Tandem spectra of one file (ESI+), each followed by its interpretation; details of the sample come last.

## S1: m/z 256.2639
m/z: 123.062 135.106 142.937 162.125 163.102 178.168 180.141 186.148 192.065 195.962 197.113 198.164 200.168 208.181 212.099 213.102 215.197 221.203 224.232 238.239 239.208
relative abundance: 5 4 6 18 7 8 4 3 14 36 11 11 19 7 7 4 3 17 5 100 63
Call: Ion formula probably C16H34NO+. This scan alone may not settle the call. Much of the strong signal is not assigned to this ion. tR 1821 s.

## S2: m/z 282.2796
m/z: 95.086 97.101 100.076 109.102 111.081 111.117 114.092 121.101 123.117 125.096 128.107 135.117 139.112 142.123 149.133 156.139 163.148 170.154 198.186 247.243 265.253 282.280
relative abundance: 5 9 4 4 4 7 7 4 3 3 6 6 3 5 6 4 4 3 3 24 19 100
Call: A weak lead: FA 18:1 amide, C18H35NO, [M+H]+. tR 1823 s.

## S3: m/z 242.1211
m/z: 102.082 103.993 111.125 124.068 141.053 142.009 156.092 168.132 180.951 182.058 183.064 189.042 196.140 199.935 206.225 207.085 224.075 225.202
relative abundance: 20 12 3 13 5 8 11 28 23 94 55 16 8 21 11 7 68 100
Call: Ion formula probably C12H20NO2S+. This scan alone may not settle the call. Much of the strong signal is not assigned to this ion. tR 1824 s.

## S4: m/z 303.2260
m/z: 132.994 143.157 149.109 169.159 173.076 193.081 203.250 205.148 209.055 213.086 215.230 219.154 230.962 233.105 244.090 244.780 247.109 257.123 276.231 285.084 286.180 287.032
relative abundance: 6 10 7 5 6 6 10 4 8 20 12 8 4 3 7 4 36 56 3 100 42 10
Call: Ion formula probably C13H32N2NaO4+. This ion alone may not settle the call. Much of the strong signal is not assigned to this ion. tR 1825 s.

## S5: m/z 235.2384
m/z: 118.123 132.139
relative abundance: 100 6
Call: Ion formula probably C12H31N2O2+. tR 1827 s.

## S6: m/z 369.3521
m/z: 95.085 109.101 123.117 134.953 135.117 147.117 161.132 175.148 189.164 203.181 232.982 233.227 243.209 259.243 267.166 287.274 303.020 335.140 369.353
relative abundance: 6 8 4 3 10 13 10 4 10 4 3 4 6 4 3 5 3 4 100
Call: Tentatively Cholesterol, CC(C)CCCC(C)C1CCC2C3CC=C4CC(O)CCC4(C)C3CCC12C or a related isomer (C27H46O, [M+H-H2O]+). Likely class: Steroids and steroid derivatives. tR 1829 s.
Candidates, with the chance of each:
- 0.07 CCCCCCC(C)C1CCC2C3CC=C4CC(O)CCC4(C)C3CCC12C as [M+H-H2O]+
- 0.07 Cholesterol, CC(C)CCCC(C)C1CCC2C3CC=C4CC(O)CCC4(C)C3CCC12C as [M+H-H2O]+
- 0.04 5-beta-cholestan-3-beta,6-beta-diol, CC(C)CCCC(C)C1CCC2C3CC(O)C4CC(O)CCC4(C)C3CCC12C as [M+H-2H2O]+
- 0.03 5beta-cholestane-3alpha,7alpha-diol, CC(C)CCCC(C)C1CCC2C3C(O)CC4CC(O)CCC4(C)C3CCC12C as [M+H-2H2O]+
- 0.03 CC(C)=CCCC(C)C1CCC2C3CC=C4CCCCC4(C)C3CCC12C as [M+H]+
- 0.76 none of these

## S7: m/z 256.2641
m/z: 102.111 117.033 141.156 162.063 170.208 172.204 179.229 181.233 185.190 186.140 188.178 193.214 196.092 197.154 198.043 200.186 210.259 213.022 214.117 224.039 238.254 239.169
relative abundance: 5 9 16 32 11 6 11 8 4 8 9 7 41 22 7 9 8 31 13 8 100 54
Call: Ion formula probably C16H34NO+. Much of the strong signal is not assigned to this ion. tR 1831 s.

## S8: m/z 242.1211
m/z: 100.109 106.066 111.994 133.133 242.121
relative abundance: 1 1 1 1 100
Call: Ion formula probably C12H20NO2S+. This scan alone may not settle the call. tR 1834 s.

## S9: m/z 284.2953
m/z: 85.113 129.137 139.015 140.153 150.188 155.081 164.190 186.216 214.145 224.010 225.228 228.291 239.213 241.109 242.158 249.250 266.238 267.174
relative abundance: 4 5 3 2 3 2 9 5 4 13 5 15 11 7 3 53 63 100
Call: Ion formula probably C18H38NO+. Much of the strong signal is not assigned to this ion. tR 1837 s.

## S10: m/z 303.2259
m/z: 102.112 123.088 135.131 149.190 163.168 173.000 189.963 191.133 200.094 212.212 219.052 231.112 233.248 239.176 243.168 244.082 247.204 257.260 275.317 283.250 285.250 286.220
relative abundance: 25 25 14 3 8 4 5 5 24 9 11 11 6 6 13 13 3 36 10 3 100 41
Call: Ion formula probably C13H32N2NaO4+. This ion alone may not settle the call. Much of the strong signal is not assigned to this ion. tR 1847 s.

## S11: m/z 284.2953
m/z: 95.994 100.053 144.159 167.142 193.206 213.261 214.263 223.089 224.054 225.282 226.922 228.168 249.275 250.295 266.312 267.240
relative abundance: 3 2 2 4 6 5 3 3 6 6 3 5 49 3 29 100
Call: Ion formula probably C18H38NO+. Much of the strong signal is not assigned to this ion. tR 1848 s.

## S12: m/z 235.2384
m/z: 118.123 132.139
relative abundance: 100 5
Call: Ion formula probably C12H31N2O2+. tR 1849 s.

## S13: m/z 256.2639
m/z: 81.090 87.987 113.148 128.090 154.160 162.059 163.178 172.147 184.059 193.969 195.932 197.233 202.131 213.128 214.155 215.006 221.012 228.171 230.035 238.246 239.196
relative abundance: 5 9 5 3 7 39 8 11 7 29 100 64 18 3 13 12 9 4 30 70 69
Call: The ion is C16H34NO+. This scan alone may not settle the call. Much of the strong signal is not assigned to this ion. tR 1853 s.

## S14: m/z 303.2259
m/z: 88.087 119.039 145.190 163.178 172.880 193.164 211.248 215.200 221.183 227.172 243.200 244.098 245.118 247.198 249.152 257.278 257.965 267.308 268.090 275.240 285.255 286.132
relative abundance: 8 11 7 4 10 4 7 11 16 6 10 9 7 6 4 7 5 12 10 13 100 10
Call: Ion formula probably C13H32N2NaO4+. This ion alone may not settle the call. Much of the strong signal is not assigned to this ion. tR 1857 s.

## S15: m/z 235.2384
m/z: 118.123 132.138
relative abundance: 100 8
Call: Ion formula probably C12H31N2O2+. tR 1859 s.

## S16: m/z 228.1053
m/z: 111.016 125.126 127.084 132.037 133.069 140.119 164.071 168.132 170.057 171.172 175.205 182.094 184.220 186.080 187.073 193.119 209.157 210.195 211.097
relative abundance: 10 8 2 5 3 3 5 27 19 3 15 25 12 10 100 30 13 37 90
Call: Ion formula probably C11H18NO2S+. This scan alone may not settle the call. Much of the strong signal is not assigned to this ion. tR 1863 s.

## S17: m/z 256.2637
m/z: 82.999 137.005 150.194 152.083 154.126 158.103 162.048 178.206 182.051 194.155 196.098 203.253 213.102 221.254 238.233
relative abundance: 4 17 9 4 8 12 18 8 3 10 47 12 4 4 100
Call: Ion formula probably C16H34NO+. This scan alone may not settle the call. Much of the strong signal is not assigned to this ion. tR 1864 s.

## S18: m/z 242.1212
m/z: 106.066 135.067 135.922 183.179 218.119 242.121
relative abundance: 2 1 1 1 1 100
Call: Ion formula probably C12H20NO2S+. This scan alone may not settle the call. tR 1869 s.

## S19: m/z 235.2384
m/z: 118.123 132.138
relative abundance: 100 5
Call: Ion formula probably C12H31N2O2+. tR 1870 s.

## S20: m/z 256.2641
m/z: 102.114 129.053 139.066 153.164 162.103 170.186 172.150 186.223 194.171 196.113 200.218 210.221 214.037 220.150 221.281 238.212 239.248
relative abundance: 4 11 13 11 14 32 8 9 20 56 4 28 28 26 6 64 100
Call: Ion formula probably C16H34NO+. This scan alone may not settle the call. Much of the strong signal is not assigned to this ion. tR 1875 s.

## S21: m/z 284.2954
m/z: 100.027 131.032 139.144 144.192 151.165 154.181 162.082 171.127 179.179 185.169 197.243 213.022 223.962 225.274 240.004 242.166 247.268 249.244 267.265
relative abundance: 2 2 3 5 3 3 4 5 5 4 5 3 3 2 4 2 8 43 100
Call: Ion formula probably C18H38NO+. tR 1880 s.

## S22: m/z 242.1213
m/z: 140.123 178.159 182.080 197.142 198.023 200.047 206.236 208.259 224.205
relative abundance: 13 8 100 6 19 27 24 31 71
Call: Ion formula probably C12H20NO2S+. This scan alone may not settle the call. Much of the strong signal is not assigned to this ion. tR 1880 s.

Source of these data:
Species: Homo sapiens
MS platform: LTQ Orbitrap Velos
Material: cells
Strain: HEK293T-ACE2
Treatment: mock infection
Project: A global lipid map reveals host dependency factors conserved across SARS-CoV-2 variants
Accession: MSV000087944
